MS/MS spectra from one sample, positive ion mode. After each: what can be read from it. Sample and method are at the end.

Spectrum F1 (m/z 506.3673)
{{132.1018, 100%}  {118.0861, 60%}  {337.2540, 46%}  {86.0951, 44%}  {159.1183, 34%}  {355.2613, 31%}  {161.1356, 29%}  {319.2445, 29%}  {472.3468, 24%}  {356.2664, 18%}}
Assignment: Fragments with one fitting formula: 159.1183 C12H15+, 118.0861 C5H12NO2+, 86.0951 C5H12N+. Often a marker: 86.0951 (leucine or isoleucine immonium); isomers are possible. Elutes at 398 s.

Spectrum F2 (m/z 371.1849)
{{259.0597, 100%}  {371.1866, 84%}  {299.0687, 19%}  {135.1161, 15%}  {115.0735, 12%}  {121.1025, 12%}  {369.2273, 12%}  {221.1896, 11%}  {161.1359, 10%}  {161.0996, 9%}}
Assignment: Tentative composition C22H27O5+. A better scan would help confirm this. Elutes at 403 s.
Annotated peaks: 371.1866 C22H27O5+ precursor; 259.0597 C14H11O5+; 135.1161 C10H15+; 121.1025 C9H13+

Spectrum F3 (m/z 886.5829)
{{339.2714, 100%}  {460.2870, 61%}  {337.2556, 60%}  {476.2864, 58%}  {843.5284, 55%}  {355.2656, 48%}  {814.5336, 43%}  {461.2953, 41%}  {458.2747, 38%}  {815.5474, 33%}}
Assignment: Unknown. Elutes at 403 s.

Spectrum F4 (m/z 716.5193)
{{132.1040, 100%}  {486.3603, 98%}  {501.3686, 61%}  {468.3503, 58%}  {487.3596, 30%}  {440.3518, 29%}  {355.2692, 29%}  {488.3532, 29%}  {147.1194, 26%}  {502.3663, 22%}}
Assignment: Tentative formulas, best first: C39H75NO8P+ 0.15. Elutes at 405 s.

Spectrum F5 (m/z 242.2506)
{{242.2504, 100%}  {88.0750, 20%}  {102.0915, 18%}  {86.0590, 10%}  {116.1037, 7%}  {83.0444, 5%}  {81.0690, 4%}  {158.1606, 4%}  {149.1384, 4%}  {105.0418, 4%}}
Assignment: Tentative formulas, best first: C15H32NO+ 0.15. Elutes at 408 s.

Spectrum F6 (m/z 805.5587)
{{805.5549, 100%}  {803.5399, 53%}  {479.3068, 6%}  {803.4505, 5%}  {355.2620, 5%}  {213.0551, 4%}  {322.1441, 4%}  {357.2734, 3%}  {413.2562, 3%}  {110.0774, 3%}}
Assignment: Tentative composition C48H78NaO8+. This ion alone may not settle the call. Elutes at 418 s.

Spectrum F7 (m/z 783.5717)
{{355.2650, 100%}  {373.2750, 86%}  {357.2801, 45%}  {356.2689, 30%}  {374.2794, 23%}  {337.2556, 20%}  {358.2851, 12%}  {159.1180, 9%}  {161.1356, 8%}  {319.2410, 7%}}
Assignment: Tentative composition C48H79O8+. A better scan would help confirm this. Elutes at 420 s.
Structure candidates for C48H78O8 [M+H]+, most likely first: CC(CCC(=O)O)C1CCC2C3C(O)CC4CC(OC(=O)CCC(C)C5CCC6C7C(O)CC8CC(O)CCC8(C)C7CC(O)C56C)CCC4(C)C3CCC12C (0.22); CC(CCC(=O)OC1CCC2(C)C(C1)CC(O)C1C2CC(O)C2(C)C(C(C)CCC(=O)O)CCC12)C1CCC2C3CCC4CC(O)CCC4(C)C3CC(O)C12C (0.03); something else (0.75)
Annotated peaks: 373.2750 C24H37O3+; 357.2801 C24H37O2+; 355.2650 C24H35O2+; 337.2556 C24H33O+; 319.2410 C24H31+; 159.1180 C12H15+

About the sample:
Mass spectrometer: maXis
Study design: Synthetic mixtures of conjugated bile acids were made by coupling bile acids with amino acids and analysed by LC-MS/MS to build reference spectra. These standards support reverse metabolomics searches of public data. There are no biological groups to compare.
Material: synthetic conjugated bile acid mixture (bile acids CA, CDCA, DCA, HDCA, UDCA, muricholic acids with amino acids)
Method: maXis Q-ToF LC-MS/MS
Run type: standard
Title: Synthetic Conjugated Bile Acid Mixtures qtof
Tags: bile acids, synthesis, standards
